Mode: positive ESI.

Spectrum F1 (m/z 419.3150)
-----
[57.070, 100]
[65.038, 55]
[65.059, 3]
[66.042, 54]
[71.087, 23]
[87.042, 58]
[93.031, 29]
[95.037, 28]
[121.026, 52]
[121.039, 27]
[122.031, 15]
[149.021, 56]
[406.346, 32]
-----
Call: The ion is C26H43O4+. A better scan would help confirm this. Some main peaks are unassigned, so the spectrum may be mixed. tR 759 s.

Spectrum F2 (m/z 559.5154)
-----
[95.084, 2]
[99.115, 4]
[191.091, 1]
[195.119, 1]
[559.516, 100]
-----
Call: The ion is C34H68N2NaO2+. Another ion of the same compound would help confirm this. tR 760 s.

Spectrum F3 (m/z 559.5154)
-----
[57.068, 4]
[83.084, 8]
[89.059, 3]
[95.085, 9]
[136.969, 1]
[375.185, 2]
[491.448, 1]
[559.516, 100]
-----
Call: Best ion formula, uncertain: C34H68N2NaO2+. Another ion of the same compound would help confirm this. tR 760 s.

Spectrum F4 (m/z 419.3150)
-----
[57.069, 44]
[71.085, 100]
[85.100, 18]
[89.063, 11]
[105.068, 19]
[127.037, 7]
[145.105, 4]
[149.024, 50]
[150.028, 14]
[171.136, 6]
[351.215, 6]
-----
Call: The ion is C26H43O4+. Class: Benzene and substituted derivatives. A better scan would help confirm this. (p = 0.98). tR 760 s.
Fragment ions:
149.024 C8H5O3+
71.085 C5H11+
57.069 C4H9+
Candidates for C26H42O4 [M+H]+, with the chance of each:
Diisononyl phthalate, CC(C)CCCCCCOC(=O)c1ccccc1C(=O)OCCCCCCC(C)C 0.23
Bis(3,5,5-trimethylhexyl) phthalate, CC(CCOC(=O)c1ccccc1C(=O)OCCC(C)CC(C)(C)C)CC(C)(C)C 0.12
CC(C)CCCCCCCCOC(=O)c1ccccc1C(=O)OCCCCC(C)C 0.06
CC(C)CCCCCCCOC(=O)c1ccccc1C(=O)OCCCCCC(C)C 0.05
2-O-(8-methylnonyl) 1-O-octyl benzene-1,2-dicarboxylate, CCCCCCCCOC(=O)c1ccccc1C(=O)OCCCCCCCC(C)C 0.03
not listed 0.51

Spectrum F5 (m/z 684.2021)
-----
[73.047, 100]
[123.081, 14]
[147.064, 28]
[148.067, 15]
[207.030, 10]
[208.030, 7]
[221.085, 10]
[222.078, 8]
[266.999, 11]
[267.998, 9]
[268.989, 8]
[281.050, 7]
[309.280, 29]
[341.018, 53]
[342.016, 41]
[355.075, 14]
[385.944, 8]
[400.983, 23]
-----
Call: Reads as siloxane background ion. (p = 0.95). tR 761 s.

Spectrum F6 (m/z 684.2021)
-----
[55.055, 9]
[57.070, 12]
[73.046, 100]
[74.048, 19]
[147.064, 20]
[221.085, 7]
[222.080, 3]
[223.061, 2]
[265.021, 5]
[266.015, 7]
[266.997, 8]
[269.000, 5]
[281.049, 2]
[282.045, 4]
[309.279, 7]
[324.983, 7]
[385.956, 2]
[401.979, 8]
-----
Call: Reads as siloxane background ion. (p = 0.95). tR 761 s.

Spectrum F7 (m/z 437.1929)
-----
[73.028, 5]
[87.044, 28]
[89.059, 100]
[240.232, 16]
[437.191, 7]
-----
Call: Best ion formula, uncertain: C24H30NaO6+. A better scan would help confirm this. (p = 0.87). tR 762 s.
Fragment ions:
437.191 C24H30NaO6+ precursor
87.044 C4H7O2+
73.028 C3H5O2+

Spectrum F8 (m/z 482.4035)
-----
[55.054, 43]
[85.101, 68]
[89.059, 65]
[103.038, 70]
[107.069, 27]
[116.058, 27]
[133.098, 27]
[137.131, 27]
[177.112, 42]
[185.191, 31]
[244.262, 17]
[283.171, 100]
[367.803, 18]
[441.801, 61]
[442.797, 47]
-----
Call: Fragments with one fitting formula: 107.069 C4H11O3+, 103.038 C4H7O3+, 89.059 C4H9O2+, 85.101 C6H13+, 55.054 C4H7+. tR 763 s.

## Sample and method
Instrument: 6545 Q-TOF LC/MS
Sample metadata: method: Agilent 6545 Q-TOF LC/MS; run type: blank
Data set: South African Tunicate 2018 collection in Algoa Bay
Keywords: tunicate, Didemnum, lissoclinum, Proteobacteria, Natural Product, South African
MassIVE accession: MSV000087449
